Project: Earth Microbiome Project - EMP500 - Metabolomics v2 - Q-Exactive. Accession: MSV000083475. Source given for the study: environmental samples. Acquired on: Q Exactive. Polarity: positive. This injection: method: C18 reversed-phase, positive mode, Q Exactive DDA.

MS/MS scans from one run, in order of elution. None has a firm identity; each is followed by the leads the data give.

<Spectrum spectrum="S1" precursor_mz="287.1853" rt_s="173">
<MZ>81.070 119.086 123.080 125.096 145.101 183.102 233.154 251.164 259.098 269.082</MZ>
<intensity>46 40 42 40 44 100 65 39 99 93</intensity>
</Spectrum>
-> Precursor loses 2 H2O to 251.164, 3 H2O to 233.154. Small ions: 125.096 C8H13O+, 123.080 C8H11O+, 81.070 C6H9+.

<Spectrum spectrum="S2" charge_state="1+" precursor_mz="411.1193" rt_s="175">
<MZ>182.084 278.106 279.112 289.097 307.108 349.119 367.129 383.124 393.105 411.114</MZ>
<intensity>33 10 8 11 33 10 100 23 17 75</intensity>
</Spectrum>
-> Precursor loses CO to 383.124, CO2 to 367.129.

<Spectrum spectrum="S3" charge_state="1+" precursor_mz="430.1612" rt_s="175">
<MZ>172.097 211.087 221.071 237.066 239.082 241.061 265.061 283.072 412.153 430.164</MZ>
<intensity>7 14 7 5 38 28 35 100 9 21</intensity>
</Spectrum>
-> Ranked ion formulas (unconfirmed): C21H24N3O7+ (score 0.88, explains 88%). Top candidate: [M+H]+ of C21H23N3O7. Under C21H24N3O7+: assigned ions: 283.072 C15H11N2O4+, 265.061 C15H9N2O3+, 241.061 C13H9N2O3+, 239.082 C14H11N2O2+, 237.066 C14H9N2O2+, 221.071 C14H9N2O+, 211.087 C13H11N2O+, 172.097 C8H14NO3+.

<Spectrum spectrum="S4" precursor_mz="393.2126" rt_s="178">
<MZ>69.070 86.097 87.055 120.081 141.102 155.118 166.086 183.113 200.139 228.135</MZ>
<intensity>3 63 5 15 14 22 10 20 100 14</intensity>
<assignment>"" "C5H12N+" "C3H7N2O+" "C8H10N+" "C7H13N2O+" "C8H15N2O+" "C9H12NO2+" "C9H15N2O2+" "C9H18N3O2+" "C10H18N3O3+"</assignment>
</Spectrum>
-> Tentatively Asn-Ile-Phe, CCC(C)C(NC(=O)C(N)CC(N)=O)C(=O)NC(Cc1ccccc1)C(=O)O or a related isomer (C19H28N4O5, [M+H]+). Likely class: Polypeptides.
Chance of each structure for C19H28N4O5 [M+H]+: Asn-Ile-Phe, CCC(C)C(NC(=O)C(N)CC(N)=O)C(=O)NC(Cc1ccccc1)C(=O)O, p=9%; Asn-Leu-Phe, CC(C)CC(NC(=O)C(N)CC(N)=O)C(=O)NC(Cc1ccccc1)C(=O)O, p=8%; something else, p=83%

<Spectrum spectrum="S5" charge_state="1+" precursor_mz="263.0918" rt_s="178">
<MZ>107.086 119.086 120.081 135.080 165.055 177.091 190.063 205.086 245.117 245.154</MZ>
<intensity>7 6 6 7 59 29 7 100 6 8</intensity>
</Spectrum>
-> Precursor loses C3H2O3 to 177.091. Ranked ion formulas (unconfirmed): C14H15O5+ (score 0.83, explains 73%). Top candidate: [M+H]+ of C14H14O5. Under C14H15O5+: assigned ions: 205.086 C12H13O3+, 177.091 C11H13O2+, 165.055 C9H9O3+, 135.080 C9H11O+, 119.086 C9H11+, 107.086 C8H11+.

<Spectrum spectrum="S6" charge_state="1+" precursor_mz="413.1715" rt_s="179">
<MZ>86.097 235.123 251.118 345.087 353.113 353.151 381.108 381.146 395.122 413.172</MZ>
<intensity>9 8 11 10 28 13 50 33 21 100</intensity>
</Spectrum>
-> Best ion formula, uncertain: C22H25N2O6+. A better scan would help confirm this.

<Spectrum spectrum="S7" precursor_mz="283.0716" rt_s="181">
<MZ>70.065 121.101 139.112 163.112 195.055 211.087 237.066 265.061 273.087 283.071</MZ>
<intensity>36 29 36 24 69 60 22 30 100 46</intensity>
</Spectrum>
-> Likely formula C15H10N2O4 ([M+H]+, ion C15H11N2O4+).

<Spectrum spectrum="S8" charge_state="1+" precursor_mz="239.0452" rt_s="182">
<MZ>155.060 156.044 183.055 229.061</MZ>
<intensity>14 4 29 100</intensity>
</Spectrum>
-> Best ion formula, uncertain: C13H7N2O3+. Much of the strong signal is not assigned to this ion.

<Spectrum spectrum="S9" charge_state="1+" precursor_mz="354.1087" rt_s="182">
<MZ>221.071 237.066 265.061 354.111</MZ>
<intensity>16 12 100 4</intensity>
<assignment>"C14H9N2O+" "C14H9N2O2+" "C15H9N2O3+ (loss of C3H7NO2)" "precursor"</assignment>
</Spectrum>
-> Likely formula C18H15N3O5 ([M+H]+, ion C18H16N3O5+).
Chance of each structure for C18H15N3O5 [M+H]+: O=C(NCCO)C1c2c(O)cccc2-n2c(=O)c3ccccc3c(=O)n21, p=27%; O=C(O)CCNC(=O)c1ncc2cc(Oc3ccccn3)ccc2c1O, p=10%; something else, p=63%

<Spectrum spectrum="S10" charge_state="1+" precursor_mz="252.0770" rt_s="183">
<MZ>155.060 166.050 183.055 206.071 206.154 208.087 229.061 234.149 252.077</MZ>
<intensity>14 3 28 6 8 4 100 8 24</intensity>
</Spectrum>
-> Composition C14H10N3O2+; not identified further. This ion alone may not settle the call. Much of the strong signal is not assigned to this ion.

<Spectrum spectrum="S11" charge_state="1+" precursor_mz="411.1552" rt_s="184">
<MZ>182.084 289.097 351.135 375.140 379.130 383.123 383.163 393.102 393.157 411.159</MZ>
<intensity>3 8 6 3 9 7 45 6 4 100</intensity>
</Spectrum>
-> Precursor loses C2H4 to 383.123, CH4O to 379.130, C2H4O2 to 351.135.

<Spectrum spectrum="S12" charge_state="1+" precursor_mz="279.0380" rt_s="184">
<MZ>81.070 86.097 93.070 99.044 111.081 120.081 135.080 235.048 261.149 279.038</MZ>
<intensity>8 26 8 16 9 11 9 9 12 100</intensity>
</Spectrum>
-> Composition C13H8N2NaO4+; not identified further. This ion alone may not settle the call.

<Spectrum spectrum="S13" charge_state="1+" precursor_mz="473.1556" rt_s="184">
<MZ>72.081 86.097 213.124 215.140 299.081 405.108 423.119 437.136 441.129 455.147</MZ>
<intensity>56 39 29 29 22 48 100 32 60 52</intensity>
<assignment>"C4H10N+" "C5H12N+" "C10H17N2O3+" "" "" "C22H17N2O6+ (loss of CH8O3)" "C22H19N2O7+ (loss of CH6O2)" "C23H21N2O7+ (loss of 2 H2O)" "C22H21N2O8+ (loss of CH4O)" ""</assignment>
</Spectrum>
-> Best ion formula, uncertain: C23H25N2O9+.

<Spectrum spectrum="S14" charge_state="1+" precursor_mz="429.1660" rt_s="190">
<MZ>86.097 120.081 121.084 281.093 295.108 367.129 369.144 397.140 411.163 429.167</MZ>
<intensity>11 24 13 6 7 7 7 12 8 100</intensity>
<assignment>"C5H12N+" "C8H10N+" "" "C16H13N2O3+" "C17H15N2O3+" "C20H19N2O5+ (loss of C2H6O2)" "C20H21N2O5+ (loss of C2H4O2)" "C21H21N2O6+ (loss of CH4O)" "" "precursor"</assignment>
</Spectrum>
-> Best ion formula, uncertain: C22H25N2O7+.

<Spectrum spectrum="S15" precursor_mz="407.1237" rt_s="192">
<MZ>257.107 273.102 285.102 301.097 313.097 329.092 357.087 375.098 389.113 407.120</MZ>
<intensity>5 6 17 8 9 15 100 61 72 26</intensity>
<assignment>"C18H13N2+" "C18H13N2O+" "C19H13N2O+" "C19H13N2O2+" "C20H13N2O2+ (loss of C2H6O4)" "C20H13N2O3+ (loss of C2H6O3)" "C21H13N2O4+ (loss of CH6O2)" "C21H15N2O5+ (loss of CH4O)" "C22H17N2O5+ (loss of H2O)" "precursor"</assignment>
</Spectrum>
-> Likely formula C22H18N2O6 ([M+H]+, ion C22H19N2O6+).

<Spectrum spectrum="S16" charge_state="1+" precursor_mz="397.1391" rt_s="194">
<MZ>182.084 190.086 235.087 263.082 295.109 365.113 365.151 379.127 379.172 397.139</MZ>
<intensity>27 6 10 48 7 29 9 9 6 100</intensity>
<assignment>"C12H10N2+•" "C11H12NO2+" "C15H11N2O+" "C16H11N2O2+" "" "C20H17N2O5+ (loss of CH4O)" "" "" "" "precursor"</assignment>
</Spectrum>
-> Likely formula C21H20N2O6 ([M+H]+, ion C21H21N2O6+).
Chance of each structure for C21H20N2O6 [M+H]+: COC(=O)C1=COC(C(=O)O)C(CO)C1Cc1nccc2c1[nH]c1ccccc12 (in silico), p=13%; COC(=O)C1=COC(C)C(C(=O)O)C1C(O)c1nccc2c1[nH]c1ccccc12 (in silico), p=3%; something else, p=84%

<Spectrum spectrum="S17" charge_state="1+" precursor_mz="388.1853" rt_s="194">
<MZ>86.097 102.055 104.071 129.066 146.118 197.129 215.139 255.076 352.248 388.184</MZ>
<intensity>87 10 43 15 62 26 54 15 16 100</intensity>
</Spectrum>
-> Small ions: 146.118 C7H16NO2+, 129.066 C5H9N2O2+, 104.071 C4H10NO2+, 102.055 C4H8NO2+, 86.097 C5H12N+. Commonly read as 86.097 (leucine or isoleucine immonium), though other structures fit.

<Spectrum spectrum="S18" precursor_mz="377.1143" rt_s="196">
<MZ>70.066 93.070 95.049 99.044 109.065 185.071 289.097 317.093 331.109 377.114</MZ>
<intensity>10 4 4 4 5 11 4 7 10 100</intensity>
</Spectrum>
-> Precursor loses CH2O2 to 331.109, C2H4O2 to 317.093. Small ions: 109.065 C7H9O+, 99.044 C5H7O2+, 95.049 C6H7O+, 93.070 C7H9+, 70.066 C4H8N+. Commonly read as 70.066 (proline immonium), though other structures fit. Ranked ion formulas (unconfirmed): C21H17N2O5+ (score 0.38, explains 96%); C18H18FN2O6+ (score 0.15, explains 100%).

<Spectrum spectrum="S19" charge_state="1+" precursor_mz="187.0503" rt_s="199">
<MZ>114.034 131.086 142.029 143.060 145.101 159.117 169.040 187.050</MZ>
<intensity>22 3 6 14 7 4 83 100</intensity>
<assignment>"" "" "" "C9H7N2+ (loss of CO2)" "" "" "" "precursor"</assignment>
</Spectrum>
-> Likely formula C10H6N2O2 ([M+H]+, ion C10H7N2O2+).

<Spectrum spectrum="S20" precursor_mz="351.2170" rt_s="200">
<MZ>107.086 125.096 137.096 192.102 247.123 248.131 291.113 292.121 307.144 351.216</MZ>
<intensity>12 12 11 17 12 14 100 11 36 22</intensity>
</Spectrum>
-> Composition C20H31O5+; not identified further.

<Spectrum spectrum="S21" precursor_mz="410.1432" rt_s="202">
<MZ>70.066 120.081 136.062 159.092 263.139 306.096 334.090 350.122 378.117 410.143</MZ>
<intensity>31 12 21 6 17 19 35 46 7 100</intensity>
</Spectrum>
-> Precursor loses CH4O to 378.117, C2H4O2 to 350.122. Small ions: 159.092 C10H11N2+, 136.062 C5H6N5+, 120.081 C8H10N+, 70.066 C4H8N+. Commonly read as 136.062 (protonated adenine), 120.081 (phenylalanine immonium), 70.066 (proline immonium), though other structures fit.

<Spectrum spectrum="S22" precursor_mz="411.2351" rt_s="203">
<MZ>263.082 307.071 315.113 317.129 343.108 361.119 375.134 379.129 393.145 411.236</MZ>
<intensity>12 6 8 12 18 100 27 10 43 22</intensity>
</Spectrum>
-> Best ion formula, uncertain: C18H31N6O5+. A better scan would help confirm this. Much of the strong signal is not assigned to this ion.

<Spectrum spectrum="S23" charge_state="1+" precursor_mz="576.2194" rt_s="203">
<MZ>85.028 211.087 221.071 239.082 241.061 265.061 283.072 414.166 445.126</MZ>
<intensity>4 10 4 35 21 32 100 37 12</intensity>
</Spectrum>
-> Precursor loses C6H10O5 to 414.166. Ranked ion formulas (unconfirmed): C27H34N3O11+ (score 0.25, explains 92%).

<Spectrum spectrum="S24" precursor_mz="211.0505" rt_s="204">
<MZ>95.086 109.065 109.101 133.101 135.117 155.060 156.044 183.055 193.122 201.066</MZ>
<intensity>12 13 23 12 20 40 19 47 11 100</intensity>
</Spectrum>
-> Likely formula C12H6N2O2 ([M+H]+, ion C12H7N2O2+). Much of the strong signal is not assigned to this ion.

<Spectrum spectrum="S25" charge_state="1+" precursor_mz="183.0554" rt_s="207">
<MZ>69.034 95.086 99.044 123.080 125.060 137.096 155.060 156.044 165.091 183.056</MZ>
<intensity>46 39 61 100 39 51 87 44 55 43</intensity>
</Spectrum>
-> Best ion formula, uncertain: C11H7N2O+. Possibly formed in the source.

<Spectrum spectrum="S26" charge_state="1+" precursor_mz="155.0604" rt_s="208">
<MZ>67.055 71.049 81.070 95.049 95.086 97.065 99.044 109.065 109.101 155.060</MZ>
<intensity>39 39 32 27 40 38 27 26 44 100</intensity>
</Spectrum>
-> Best ion formula, uncertain: C10H7N2+. Possibly formed in the source. Much of the strong signal is not assigned to this ion.

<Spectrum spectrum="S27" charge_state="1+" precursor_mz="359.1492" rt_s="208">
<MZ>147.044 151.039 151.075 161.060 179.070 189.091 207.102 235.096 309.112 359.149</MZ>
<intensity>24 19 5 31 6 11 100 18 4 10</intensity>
<assignment>"C9H7O2+" "C8H7O3+" "C9H11O2+" "C10H9O2+" "C10H11O3+" "C12H13O2+" "C12H15O3+" "C13H15O4+" "C19H17O4+ (loss of CH6O2)" "precursor"</assignment>
</Spectrum>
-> Tentatively COc1cc(C(=O)C(C)C(C)C(=O)c2ccc(O)c(OC)c2)ccc1O or a related isomer (C20H22O6, [M+H]+).
Chance of each structure for C20H22O6 [M+H]+: COc1cc(C(=O)C(C)C(C)C(=O)c2ccc(O)c(OC)c2)ccc1O, p=31%; COc1cc(C(=O)C2COC(c3ccc(O)c(OC)c3)C2C)ccc1O, p=3%; something else, p=66%

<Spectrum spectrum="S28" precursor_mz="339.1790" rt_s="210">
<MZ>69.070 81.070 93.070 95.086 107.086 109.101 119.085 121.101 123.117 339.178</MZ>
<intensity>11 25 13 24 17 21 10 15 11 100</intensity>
<assignment>"C5H9+" "C6H9+" "C7H9+" "C7H11+" "C8H11+" "C8H13+" "C9H11+" "" "C9H15+" "precursor"</assignment>
</Spectrum>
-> Best ion formula, uncertain: C16H28NaO6+. This ion alone may not settle the call.

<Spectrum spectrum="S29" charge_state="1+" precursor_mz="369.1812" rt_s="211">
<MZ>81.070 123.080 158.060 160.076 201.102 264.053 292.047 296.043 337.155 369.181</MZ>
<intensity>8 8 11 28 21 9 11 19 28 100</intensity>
<assignment>"C6H9+" "C8H11O+" "C10H8NO+" "C10H10NO+" "C12H13N2O+" "" "" "" "C20H21N2O3+ (loss of CH4O)" "precursor"</assignment>
</Spectrum>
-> [M+H]+ of C21H24N2O4; best candidate, uncertain: Mitraphylline, COC(=O)C1=COC(C)C2CN3CCC4(C(=O)Nc5ccccc54)C3CC12.
Chance of each structure for C21H24N2O4 [M+H]+: Mitraphylline, COC(=O)C1=COC(C)C2CN3CCC4(C(=O)Nc5ccccc54)C3CC12, p=56%; 18,19-dehydrocorynoxinic acid B, C=CC1CN2CCC3(C(=O)Nc4ccccc43)C2CC1C(=COC)C(=O)O, p=16%; COC(=O)C1=COC(C)C2CN3CCC4(Nc5ccccc5C4=O)C3CC12, p=7%; something else, p=21%

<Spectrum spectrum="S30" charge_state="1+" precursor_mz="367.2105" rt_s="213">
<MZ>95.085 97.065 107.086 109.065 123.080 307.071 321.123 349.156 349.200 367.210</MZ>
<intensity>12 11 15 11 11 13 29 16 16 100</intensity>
<assignment>"C7H11+" "C6H9O+" "C8H11+" "C7H9O+" "C8H11O+" "" "" "" "C20H29O5+ (loss of H2O)" "precursor"</assignment>
</Spectrum>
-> Composition C20H31O6+; not identified further. This ion alone may not settle the call.

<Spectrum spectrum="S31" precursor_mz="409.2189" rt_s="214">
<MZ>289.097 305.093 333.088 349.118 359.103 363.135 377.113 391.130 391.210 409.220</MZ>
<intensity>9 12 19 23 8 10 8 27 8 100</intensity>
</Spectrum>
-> Best ion formula, uncertain: C20H34NaO7+. A better scan would help confirm this.

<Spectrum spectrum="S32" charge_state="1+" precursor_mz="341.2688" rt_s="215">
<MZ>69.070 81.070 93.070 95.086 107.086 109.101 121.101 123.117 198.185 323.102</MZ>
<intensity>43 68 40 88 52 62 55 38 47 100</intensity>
<assignment>"C5H9+" "C6H9+" "C7H9+" "C7H11+" "C8H11+" "C8H13+" "" "C9H15+" "" ""</assignment>
</Spectrum>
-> Likely formula C20H36O4 ([M+H]+, ion C20H37O4+).

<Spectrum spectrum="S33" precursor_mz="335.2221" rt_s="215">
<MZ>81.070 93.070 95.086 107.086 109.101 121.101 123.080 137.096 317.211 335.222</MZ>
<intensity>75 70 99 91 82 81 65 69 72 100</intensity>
<assignment>"C6H9+" "C7H9+" "C7H11+" "C8H11+" "C8H13+" "" "C8H11O+" "C9H13O+" "C20H29O3+ (loss of H2O)" "precursor"</assignment>
</Spectrum>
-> Likely formula C20H30O4 ([M+H]+, ion C20H31O4+). A better scan would help confirm this.

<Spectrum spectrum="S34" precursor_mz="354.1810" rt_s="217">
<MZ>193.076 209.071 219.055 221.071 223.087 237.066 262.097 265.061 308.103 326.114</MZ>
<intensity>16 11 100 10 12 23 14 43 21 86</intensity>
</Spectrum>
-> Best ion formula, uncertain: C20H24N3O3+. This ion alone may not settle the call. Much of the strong signal is not assigned to this ion.
